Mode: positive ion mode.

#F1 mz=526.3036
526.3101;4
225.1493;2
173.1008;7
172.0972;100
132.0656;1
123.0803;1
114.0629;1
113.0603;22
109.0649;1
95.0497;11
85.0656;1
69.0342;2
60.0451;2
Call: Best ion formula, uncertain: C27H44NO9+. (p = 0.66). Retention time: 409 s.
Fragment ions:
- m/z 95.0497 C6H7O+
- m/z 113.0603 C6H9O2+
- m/z 172.0972 C8H14NO3+

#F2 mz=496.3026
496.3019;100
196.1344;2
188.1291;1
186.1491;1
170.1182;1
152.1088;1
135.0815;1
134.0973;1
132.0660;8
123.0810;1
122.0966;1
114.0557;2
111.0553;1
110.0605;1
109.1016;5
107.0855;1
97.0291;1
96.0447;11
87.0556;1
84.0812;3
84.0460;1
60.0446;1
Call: Low-mass fragments fit 135.0815 C9H11O+, 134.0973 C9H12N+, 132.0660 C5H10NO3+, 122.0966 C8H12N+, 114.0557 C5H8NO2+, 111.0553 C5H7N2O+, 110.0605 C6H8NO+, 109.1016 C8H13+, 107.0855 C8H11+, 97.0291 C5H5O2+, 87.0556 C3H7N2O+, 84.0812 C5H10N+, 60.0446 C2H6NO+. Possible markers: 84.0812 (lysine or pipecolate immonium). Tentative formulas, best first: C25H42N3O7+ (score 0.26, explains 92%). Retention time: 411 s.

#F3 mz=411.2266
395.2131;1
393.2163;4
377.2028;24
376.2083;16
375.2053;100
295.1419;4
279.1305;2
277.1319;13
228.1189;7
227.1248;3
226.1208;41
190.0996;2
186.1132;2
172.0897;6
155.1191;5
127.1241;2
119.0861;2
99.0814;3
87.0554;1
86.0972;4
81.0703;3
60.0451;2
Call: C19H36KN2O5+; most likely C19H36N2O5 as [M+K]+. No structure assigned. Another ion of the same compound would help confirm this. (p = 0.85). Retention time: 413 s.
Fragment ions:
- m/z 86.0972 C5H12N+
- m/z 155.1191 C8H15N2O+
- m/z 226.1208 C10H21KNO2+
- m/z 277.1319 C13H22KN2O2+
- m/z 375.2053 C19H32KN2O3+ loss of 2 H2O
- m/z 393.2163 C19H34KN2O4+ loss of H2O

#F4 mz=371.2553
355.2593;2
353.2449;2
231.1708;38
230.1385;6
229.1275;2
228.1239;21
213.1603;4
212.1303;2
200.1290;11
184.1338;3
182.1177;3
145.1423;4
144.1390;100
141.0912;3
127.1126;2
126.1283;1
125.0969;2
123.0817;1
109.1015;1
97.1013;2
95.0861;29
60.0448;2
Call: C19H35N2O5+; most likely C19H34N2O5 as [M+H]+. No structure assigned. (p = 0.86). Retention time: 417 s.
Fragment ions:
- m/z 95.0861 C7H11+
- m/z 144.1390 C8H18NO+
- m/z 200.1290 C10H18NO3+
- m/z 228.1239 C11H18NO4+
- m/z 230.1385 C11H20NO4+
- m/z 231.1708 C11H23N2O3+

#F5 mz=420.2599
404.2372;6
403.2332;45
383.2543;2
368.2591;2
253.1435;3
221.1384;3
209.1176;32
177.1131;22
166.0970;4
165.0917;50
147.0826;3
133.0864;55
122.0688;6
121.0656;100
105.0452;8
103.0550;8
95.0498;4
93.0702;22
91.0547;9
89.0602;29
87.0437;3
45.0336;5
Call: [M+NH4]+ of C20H34O8, probably OCCOCCOCCOCCOCCOCCOCCOc1ccccc1. (p = 0.77). Retention time: 420 s.
Candidates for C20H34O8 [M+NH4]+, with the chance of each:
- OCCOCCOCCOCCOCCOCCOCCOc1ccccc1: 0.77
- none of these: 0.23
Fragment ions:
- m/z 45.0336 C2H5O+
- m/z 89.0602 C4H9O2+ from *CCOCCO
- m/z 91.0547 C7H7+
- m/z 93.0702 C7H9+
- m/z 103.0550 C8H7+
- m/z 121.0656 C8H9O+ from *CCOc1ccccc1
- m/z 133.0864 C6H13O3+ from *CCOCCOCCO
- m/z 165.0917 C10H13O2+ from *CCOCCOc1ccccc1
- m/z 177.1131 C8H17O4+ from *CCOCCOCCOCCO
- m/z 209.1176 C12H17O3+ from *CCOCCOCCOc1ccccc1
- m/z 403.2332 C20H35O8+ loss of NH3

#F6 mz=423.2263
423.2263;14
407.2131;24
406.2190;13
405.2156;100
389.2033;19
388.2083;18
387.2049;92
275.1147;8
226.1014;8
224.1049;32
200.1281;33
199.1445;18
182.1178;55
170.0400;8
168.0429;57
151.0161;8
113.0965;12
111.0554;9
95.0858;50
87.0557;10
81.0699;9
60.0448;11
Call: Best ion formula, uncertain: C20H36KN2O5+. Another ion of the same compound would help confirm this. (p = 0.75). Retention time: 424 s.
Fragment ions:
- m/z 60.0448 C2H6NO+
- m/z 81.0699 C6H9+
- m/z 87.0557 C3H7N2O+
- m/z 95.0858 C7H11+
- m/z 111.0554 C5H7N2O+
- m/z 113.0965 C7H13O+
- m/z 151.0161 C6H8KO2+
- m/z 168.0429 C6H11KNO2+
- m/z 182.1178 C10H16NO2+
- m/z 199.1445 C10H19N2O2+
- m/z 200.1281 C10H18NO3+
- m/z 224.1049 C10H19KNO2+
- m/z 226.1014 C13H17KN+
- m/z 387.2049 C20H32KN2O3+ loss of 2 H2O
- m/z 405.2156 C20H34KN2O4+ loss of H2O
- m/z 423.2263 C20H36KN2O5+ precursor

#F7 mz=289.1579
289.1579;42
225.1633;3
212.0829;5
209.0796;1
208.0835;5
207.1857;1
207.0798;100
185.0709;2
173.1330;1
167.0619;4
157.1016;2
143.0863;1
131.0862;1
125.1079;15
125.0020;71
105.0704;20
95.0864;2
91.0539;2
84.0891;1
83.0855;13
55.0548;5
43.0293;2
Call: Best ion formula, uncertain: C13H25N2O3S+. (p = 0.67). Retention time: 425 s.
Candidates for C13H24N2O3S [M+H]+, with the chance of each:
- (cyclohexylamino)-cyclohexyliminomethanesulfonic acid, O=S(=O)(O)C(=NC1CCCCC1)NC1CCCCC1: 0.46
- none of these: 0.54
Fragment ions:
- m/z 55.0548 C4H7+
- m/z 83.0855 C6H11+
- m/z 105.0704 C8H9+
- m/z 125.1079 C7H13N2+
- m/z 207.0798 C7H15N2O3S+ loss of C6H10
- m/z 289.1579 C13H25N2O3S+ precursor

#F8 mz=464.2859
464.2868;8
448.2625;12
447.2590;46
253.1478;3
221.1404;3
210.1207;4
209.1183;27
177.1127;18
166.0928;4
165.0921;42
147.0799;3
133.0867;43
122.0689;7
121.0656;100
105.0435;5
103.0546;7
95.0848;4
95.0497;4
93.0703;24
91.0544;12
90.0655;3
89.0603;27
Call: Tentatively OCCOCCOCCOCCOCCOCCOCCOCCOc1ccccc1 (C22H38O9, [M+NH4]+). (p = 0.66). Retention time: 429 s.
Candidates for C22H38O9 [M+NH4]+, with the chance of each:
- OCCOCCOCCOCCOCCOCCOCCOCCOc1ccccc1: 0.66
- none of these: 0.34
Fragment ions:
- m/z 89.0603 C4H9O2+
- m/z 91.0544 C7H7+
- m/z 93.0703 C7H9+
- m/z 95.0497 C6H7O+
- m/z 103.0546 C8H7+
- m/z 121.0656 C8H9O+
- m/z 133.0867 C6H13O3+
- m/z 165.0921 C10H13O2+
- m/z 177.1127 C8H17O4+
- m/z 209.1183 C12H17O3+
- m/z 447.2590 C22H39O9+ loss of NH3
- m/z 464.2868 C22H42NO9+ precursor

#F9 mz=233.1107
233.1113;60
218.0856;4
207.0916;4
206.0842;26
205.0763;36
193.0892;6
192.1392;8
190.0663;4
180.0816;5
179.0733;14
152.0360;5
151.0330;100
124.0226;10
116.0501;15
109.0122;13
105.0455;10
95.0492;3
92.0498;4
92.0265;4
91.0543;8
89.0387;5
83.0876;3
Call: Best ion formula, uncertain: C13H17N2S+. (p = 0.71). Retention time: 431 s.
Candidates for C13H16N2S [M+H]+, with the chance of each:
- N-Cyclohexyl-1,3-benzothiazol-2-amine, c1ccc2sc(NC3CCCCC3)nc2c1: 0.24
- none of these: 0.76
Fragment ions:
- m/z 89.0387 C7H5+
- m/z 91.0543 C7H7+
- m/z 105.0455 C6H5N2+
- m/z 116.0501 C8H6N+
- m/z 124.0226 C6H6NS+
- m/z 151.0330 C7H7N2S+ loss of C6H10
- m/z 233.1113 C13H17N2S+ precursor

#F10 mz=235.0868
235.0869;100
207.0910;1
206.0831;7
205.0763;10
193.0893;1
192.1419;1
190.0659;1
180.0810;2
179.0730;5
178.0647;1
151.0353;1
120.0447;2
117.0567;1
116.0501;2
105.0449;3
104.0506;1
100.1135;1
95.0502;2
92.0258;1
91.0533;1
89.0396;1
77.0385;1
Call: Best ion formula, uncertain: C15H11N2O+. (p = 0.83). Retention time: 431 s.
Candidates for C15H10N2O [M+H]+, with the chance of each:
- 5,10-dihydroindolo[3,2-b]quinolin-11-one, O=c1c2ccccc2[nH]c2c1[nH]c1ccccc12: 0.08
- Isoindolo(1,2-b)quinazolin-10(12H)-one, O=c1c2ccccc2nc2n1Cc1ccccc1-2: 0.04
- none of these: 0.88
Fragment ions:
- m/z 77.0385 C6H5+
- m/z 89.0396 C7H5+
- m/z 104.0506 C7H6N+
- m/z 105.0449 C6H5N2+
- m/z 116.0501 C8H6N+
- m/z 120.0447 C7H6NO+
- m/z 179.0730 C13H9N+•
- m/z 180.0810 C13H10N+ loss of C2HNO
- m/z 190.0659 C14H8N+ loss of CH3NO
- m/z 205.0763 C14H9N2+ loss of CH2O
- m/z 235.0869 C15H11N2O+ precursor

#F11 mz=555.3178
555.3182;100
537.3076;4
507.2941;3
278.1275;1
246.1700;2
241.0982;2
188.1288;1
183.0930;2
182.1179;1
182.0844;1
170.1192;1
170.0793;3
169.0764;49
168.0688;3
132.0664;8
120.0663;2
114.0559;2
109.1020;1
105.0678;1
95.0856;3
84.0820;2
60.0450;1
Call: Low-mass fragments fit 132.0664 C5H10NO3+, 95.0856 C7H11+. Retention time: 435 s.

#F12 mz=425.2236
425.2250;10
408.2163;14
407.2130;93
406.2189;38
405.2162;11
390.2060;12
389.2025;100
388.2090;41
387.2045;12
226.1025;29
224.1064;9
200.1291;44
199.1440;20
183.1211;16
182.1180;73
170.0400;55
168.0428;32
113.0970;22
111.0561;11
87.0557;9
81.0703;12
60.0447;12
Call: Best ion formula, uncertain: C25H30FN2O3+. (p = 0.64). Retention time: 435 s.
Fragment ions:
- m/z 60.0447 C2H6NO+
- m/z 81.0703 C6H9+
- m/z 87.0557 C3H7N2O+
- m/z 113.0970 C7H13O+
- m/z 170.0400 C11H5FN+
- m/z 182.1180 C10H16NO2+
- m/z 199.1440 C10H19N2O2+
- m/z 200.1291 C10H18NO3+
- m/z 226.1025 C15H13FN+
- m/z 389.2025 C25H26FN2O+ loss of 2 H2O
- m/z 407.2130 C25H28FN2O2+ loss of H2O
- m/z 425.2250 C25H30FN2O3+ precursor

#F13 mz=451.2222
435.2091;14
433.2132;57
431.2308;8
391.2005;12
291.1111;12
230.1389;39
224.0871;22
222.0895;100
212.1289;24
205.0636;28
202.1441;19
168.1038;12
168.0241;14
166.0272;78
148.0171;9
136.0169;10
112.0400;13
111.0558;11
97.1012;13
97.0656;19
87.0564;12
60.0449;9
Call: Mass differences fit H2O to 433.2132. Low-mass fragments fit 112.0400 C5H6NO2+, 111.0558 C5H7N2O+, 97.1012 C7H13+, 97.0656 C6H9O+, 87.0564 C3H7N2O+, 60.0449 C2H6NO+. Retention time: 437 s.

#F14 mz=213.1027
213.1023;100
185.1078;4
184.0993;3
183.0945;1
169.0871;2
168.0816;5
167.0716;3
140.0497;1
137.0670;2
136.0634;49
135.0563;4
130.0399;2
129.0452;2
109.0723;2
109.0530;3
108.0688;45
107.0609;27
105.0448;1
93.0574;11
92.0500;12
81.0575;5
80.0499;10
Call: [M+H]+ of C13H12N2O, probably N-(4-anilinophenyl)formamide, O=CNc1ccc(Nc2ccccc2)cc1. (p = 0.74). Retention time: 438 s.
Candidates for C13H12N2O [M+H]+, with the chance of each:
- N-(4-anilinophenyl)formamide, O=CNc1ccc(Nc2ccccc2)cc1: 0.74
- none of these: 0.26
Fragment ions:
- m/z 80.0499 C5H6N+
- m/z 92.0500 C6H6N+ from *Nc1ccccc1
- m/z 93.0574 C6H7N+•
- m/z 107.0609 C6H7N2+
- m/z 108.0688 C6H8N2+•
- m/z 135.0563 C7H7N2O+ from *Nc1ccc(NC=O)cc1
- m/z 136.0634 C7H8N2O+•
- m/z 168.0816 C12H10N+ loss of CH3NO
- m/z 185.1078 C12H13N2+ loss of CO
- m/z 213.1023 C13H13N2O+ precursor

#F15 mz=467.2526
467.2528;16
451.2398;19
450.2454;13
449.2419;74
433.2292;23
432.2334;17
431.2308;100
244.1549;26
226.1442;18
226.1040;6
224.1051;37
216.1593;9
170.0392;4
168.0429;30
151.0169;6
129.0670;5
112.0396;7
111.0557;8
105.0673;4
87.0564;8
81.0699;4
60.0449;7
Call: Mass differences fit H2O to 449.2419. Low-mass fragments fit 112.0396 C5H6NO2+, 111.0557 C5H7N2O+, 87.0564 C3H7N2O+, 60.0449 C2H6NO+. Tentative formulas, best first: C25H36N2NaO5+ (score 0.12, explains 74%). Retention time: 442 s.

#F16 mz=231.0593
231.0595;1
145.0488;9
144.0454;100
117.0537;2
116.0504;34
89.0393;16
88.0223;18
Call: Tentatively 3-(4,5-dihydro-1,3-thiazole-2-carbonyl)-1H-indole, O=C(C1=NCCS1)c1c[nH]c2ccccc12 (C12H10N2OS, [M+H]+). (p = 0.55). Retention time: 448 s.
Candidates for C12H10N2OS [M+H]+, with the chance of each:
- 3-(4,5-dihydro-1,3-thiazole-2-carbonyl)-1H-indole, O=C(C1=NCCS1)c1c[nH]c2ccccc12: 0.55
- none of these: 0.45
Fragment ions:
- m/z 88.0223 C3H6NS+
- m/z 89.0393 C7H5+
- m/z 116.0504 C8H6N+
- m/z 144.0454 C9H6NO+ loss of C3H5NS
- m/z 231.0595 C12H11N2OS+ precursor

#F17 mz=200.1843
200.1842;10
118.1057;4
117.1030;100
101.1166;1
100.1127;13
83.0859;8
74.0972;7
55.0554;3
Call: No confident match or formula. Retention time: 450 s.

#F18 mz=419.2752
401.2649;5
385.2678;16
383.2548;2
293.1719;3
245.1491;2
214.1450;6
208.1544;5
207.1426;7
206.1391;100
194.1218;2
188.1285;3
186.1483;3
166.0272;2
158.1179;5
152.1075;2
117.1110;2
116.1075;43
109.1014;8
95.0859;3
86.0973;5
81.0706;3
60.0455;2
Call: C20H39N2O7+; most likely C20H38N2O7 as [M+H]+. No structure assigned. Likely class: Carboxylic acids and derivatives. (p = 0.72). Retention time: 451 s.
Fragment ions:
- m/z 86.0973 C5H12N+
- m/z 109.1014 C8H13+
- m/z 116.1075 C6H14NO+
- m/z 158.1179 C8H16NO2+
- m/z 206.1391 C9H20NO4+
- m/z 208.1544 C9H22NO4+
- m/z 214.1450 C11H20NO3+
- m/z 401.2649 C20H37N2O6+ loss of H2O

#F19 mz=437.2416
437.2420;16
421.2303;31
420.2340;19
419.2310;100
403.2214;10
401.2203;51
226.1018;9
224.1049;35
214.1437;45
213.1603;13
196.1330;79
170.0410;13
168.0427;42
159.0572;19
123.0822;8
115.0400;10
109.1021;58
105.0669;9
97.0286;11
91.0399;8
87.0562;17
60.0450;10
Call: Mass differences fit H2O to 419.2310, 2 H2O to 401.2203. Low-mass fragments fit 115.0400 C5H7O3+, 109.1021 C8H13+, 91.0399 C3H7O3+, 87.0562 C3H7N2O+, 60.0450 C2H6NO+. Retention time: 451 s.

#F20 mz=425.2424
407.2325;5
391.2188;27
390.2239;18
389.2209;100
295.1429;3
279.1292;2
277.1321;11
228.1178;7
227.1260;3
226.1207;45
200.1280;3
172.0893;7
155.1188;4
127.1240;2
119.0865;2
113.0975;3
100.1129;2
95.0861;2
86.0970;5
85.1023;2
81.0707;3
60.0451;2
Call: Mass differences fit 2 H2O to 389.2209. Low-mass fragments fit 86.0970 C5H12N+. Retention time: 455 s.

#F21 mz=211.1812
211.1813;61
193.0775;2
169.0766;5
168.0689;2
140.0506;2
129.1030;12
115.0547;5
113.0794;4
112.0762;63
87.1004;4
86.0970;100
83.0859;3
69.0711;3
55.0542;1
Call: [M+H]+ of C12H22N2O, probably N-cyclohexylpiperidine-1-carboxamide, O=C(NC1CCCCC1)N1CCCCC1. (p = 0.72). Retention time: 456 s.
Candidates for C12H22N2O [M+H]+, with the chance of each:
- N-cyclohexylpiperidine-1-carboxamide, O=C(NC1CCCCC1)N1CCCCC1: 0.72
- none of these: 0.28
Fragment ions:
- m/z 86.0970 C5H12N+ from *N1CCCCC1
- m/z 112.0762 C6H10NO+ from *C(=O)N1CCCCC1
- m/z 115.0547 C9H7+ loss of C3H16N2O
- m/z 129.1030 C6H13N2O+ from *NC(=O)N1CCCCC1
- m/z 211.1813 C12H23N2O+ precursor

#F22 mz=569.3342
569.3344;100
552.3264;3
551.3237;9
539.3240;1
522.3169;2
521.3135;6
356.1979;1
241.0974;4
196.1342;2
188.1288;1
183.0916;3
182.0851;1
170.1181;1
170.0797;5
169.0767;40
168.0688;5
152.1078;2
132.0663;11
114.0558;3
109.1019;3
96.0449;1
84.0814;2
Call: Mass differences fit H2O to 551.3237. Low-mass fragments fit 132.0663 C5H10NO3+, 114.0558 C5H8NO2+, 109.1019 C8H13+, 84.0814 C5H10N+. Tentative formulas, best first: C31H45N4O6+ (score 0.36, explains 92%). Retention time: 460 s.

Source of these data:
Organism or sample type: Streptomyces sp. BRA-346
Mass spectrometer: ESI-qQTOF Impact II
Study design: Streptomyces sp. BRA-346 was cultured in A1 medium with or without chemical elicitors to induce epoxyketone peptide production. Crude ethyl acetate extracts and 50% methanol C8 fractions were compared by UPLC-MS/MS and molecular networking.
Sample metadata: medium: A1 medium; treatment: ampicillin; dose: 100 ug/ml
Project: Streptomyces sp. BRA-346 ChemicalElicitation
